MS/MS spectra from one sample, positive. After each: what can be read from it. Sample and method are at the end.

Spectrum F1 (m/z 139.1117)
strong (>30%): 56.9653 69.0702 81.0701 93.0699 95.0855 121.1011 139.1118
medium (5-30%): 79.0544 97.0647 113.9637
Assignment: Composition C9H15O+; not identified further. Retention time: 3.3 min.
Peaks:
- m/z 139.1118 precursor
- m/z 97.0647 C6H9O+ loss of C3H6
- m/z 95.0855 C7H11+ loss of C2H4O
- m/z 93.0699 C7H9+ loss of C2H6O
- m/z 81.0701 C6H9+ loss of C3H6O
- m/z 79.0544 C6H7+ loss of C3H8O
- m/z 69.0702 C5H9+ loss of C4H6O
Chance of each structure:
- 0.10 Trans,cis-2,6-Nonadienal, CCC=CCCC=CC=O as [M+H]+
- 0.05 4-Hydroxynonenal, CCCCCC(O)C=CC=O as [M+H-H2O]+
- 0.03 2-prop-2-enylcyclohexan-1-one, C=CCC1CCCCC1=O as [M+H]+
- 0.82 something else

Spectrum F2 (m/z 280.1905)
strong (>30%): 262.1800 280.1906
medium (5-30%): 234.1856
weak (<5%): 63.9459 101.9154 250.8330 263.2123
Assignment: C16H26NO3+; most likely C16H25NO3 as [M+H]+. No structure assigned. Retention time: 3.5 min.
Peaks:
- m/z 280.1906 precursor
- m/z 262.1800 C16H24NO2+ loss of H2O
- m/z 234.1856 C15H24NO+ loss of CH2O2
Chance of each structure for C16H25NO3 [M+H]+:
- 0.10 CC(C)C1C2C(=O)OC1C1(O)N(C)CC3CCC2C31C
- 0.90 something else

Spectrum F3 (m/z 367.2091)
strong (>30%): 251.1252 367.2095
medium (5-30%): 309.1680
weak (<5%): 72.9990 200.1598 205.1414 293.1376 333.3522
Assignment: Composition C18H32NaO6+; not identified further. This scan alone may not settle the call. Retention time: 3.5 min.
Peaks:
- m/z 367.2095 precursor
- m/z 309.1680 C15H26NaO5+ loss of C3H6O
- m/z 251.1252 C12H20NaO4+

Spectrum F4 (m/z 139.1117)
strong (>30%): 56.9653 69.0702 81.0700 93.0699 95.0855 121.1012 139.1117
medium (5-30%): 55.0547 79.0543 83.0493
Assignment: Composition C9H15O+; not identified further. Retention time: 3.7 min.
Peaks:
- m/z 139.1117 precursor
- m/z 95.0855 C7H11+ loss of C2H4O
- m/z 93.0699 C7H9+ loss of C2H6O
- m/z 83.0493 C5H7O+ loss of C4H8
- m/z 81.0700 C6H9+ loss of C3H6O
- m/z 79.0543 C6H7+ loss of C3H8O
- m/z 69.0702 C5H9+ loss of C4H6O
- m/z 55.0547 C4H7+ loss of C5H8O

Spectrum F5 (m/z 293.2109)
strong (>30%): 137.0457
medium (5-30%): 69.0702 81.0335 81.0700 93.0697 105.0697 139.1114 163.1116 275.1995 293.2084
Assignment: Composition C18H29O3+; not identified further. Much of the strong signal is not assigned to this ion. Retention time: 3.4 min.

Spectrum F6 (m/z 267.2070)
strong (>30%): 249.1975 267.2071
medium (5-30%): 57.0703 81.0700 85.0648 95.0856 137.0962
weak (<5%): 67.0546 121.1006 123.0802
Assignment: Composition C15H27N2O2+; not identified further. Retention time: 3.5 min.

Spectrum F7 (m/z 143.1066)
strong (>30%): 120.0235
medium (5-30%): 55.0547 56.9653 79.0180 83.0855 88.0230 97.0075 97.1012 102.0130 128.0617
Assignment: C8H15O2+; most likely C8H14O2 as [M+H]+. No structure assigned. Much of the strong signal is not assigned to this ion. Retention time: 3.3 min.

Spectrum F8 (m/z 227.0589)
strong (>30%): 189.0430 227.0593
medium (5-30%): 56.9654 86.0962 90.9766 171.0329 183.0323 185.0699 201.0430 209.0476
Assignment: Likely metal adduct ion. This scan alone may not settle the call. Retention time: 3.3 min.

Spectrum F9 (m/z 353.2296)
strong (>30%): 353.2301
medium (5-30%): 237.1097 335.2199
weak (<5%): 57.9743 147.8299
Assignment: Tentative composition C18H34NaO5+. Retention time: 3.4 min.
Peaks:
- m/z 353.2301 precursor
- m/z 335.2199 C18H32NaO4+ loss of H2O
- m/z 237.1097 C11H18NaO4+

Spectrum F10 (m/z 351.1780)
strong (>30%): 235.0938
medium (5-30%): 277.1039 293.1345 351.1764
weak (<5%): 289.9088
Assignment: Tentative composition C17H28NaO6+. This scan alone may not settle the call. Retention time: 3.6 min.
Peaks:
- m/z 351.1764 precursor
- m/z 277.1039 C13H18NaO5+ loss of C4H10O
- m/z 235.0938 C11H16NaO4+

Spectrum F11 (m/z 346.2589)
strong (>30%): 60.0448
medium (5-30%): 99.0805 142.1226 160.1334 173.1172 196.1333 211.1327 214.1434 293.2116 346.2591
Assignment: C18H36NO5+; most likely C18H35NO5 as [M+H]+. No structure assigned. This scan alone may not settle the call. Retention time: 3.7 min.
Peaks:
- m/z 346.2591 precursor
- m/z 293.2116 C18H29O3+ loss of 2 H2O + NH3
- m/z 214.1434 C11H20NO3+
- m/z 173.1172 C9H17O3+
- m/z 160.1334 C8H18NO2+
- m/z 142.1226 C8H16NO+
- m/z 99.0805 C6H11O+
- m/z 60.0448 C2H6NO+
Chance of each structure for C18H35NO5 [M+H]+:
- 0.07 Broussonetine D, O=C(CCCCO)CCCCCCCCC1NC(CO)C(O)C1O
- 0.06 Broussonetine C, O=C(CCCO)CCCCCCCCCC1NC(CO)C(O)C1O
- 0.87 something else

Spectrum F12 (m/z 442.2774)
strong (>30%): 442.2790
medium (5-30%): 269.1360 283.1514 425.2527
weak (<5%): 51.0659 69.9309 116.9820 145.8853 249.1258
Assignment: Tentative composition C21H41NNaO7+. Retention time: 3.6 min.
Peaks:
- m/z 442.2790 precursor
- m/z 283.1514 C13H24NaO5+
- m/z 269.1360 C12H22NaO5+
- m/z 116.9820 C3HO5+

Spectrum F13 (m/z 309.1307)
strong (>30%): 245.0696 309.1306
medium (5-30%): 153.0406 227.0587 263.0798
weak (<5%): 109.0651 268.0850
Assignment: Tentative composition C14H22NaO6+. This ion alone may not settle the call. Retention time: 3.3 min.

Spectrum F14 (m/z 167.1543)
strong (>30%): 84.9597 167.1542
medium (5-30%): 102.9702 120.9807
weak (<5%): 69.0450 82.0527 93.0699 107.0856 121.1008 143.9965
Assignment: Tentative composition C10H19N2+. This spectrum alone may not be enough to confirm it. Retention time: 3.7 min.

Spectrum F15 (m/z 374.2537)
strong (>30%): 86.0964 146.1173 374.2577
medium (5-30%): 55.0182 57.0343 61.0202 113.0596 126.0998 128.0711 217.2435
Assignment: C19H36NO6+; most likely C19H35NO6 as [M+H]+. No structure assigned. This scan alone may not settle the call. Retention time: 3.7 min.
Peaks:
- m/z 374.2577 precursor
- m/z 146.1173 C7H16NO2+
- m/z 128.0711 C6H10NO2+
- m/z 113.0596 C6H9O2+
- m/z 86.0964 C5H12N+
- m/z 57.0343 C3H5O+
- m/z 55.0182 C3H3O+

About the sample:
Source given for the study: environmental samples
Mass spectrometer: Q Exactive
Run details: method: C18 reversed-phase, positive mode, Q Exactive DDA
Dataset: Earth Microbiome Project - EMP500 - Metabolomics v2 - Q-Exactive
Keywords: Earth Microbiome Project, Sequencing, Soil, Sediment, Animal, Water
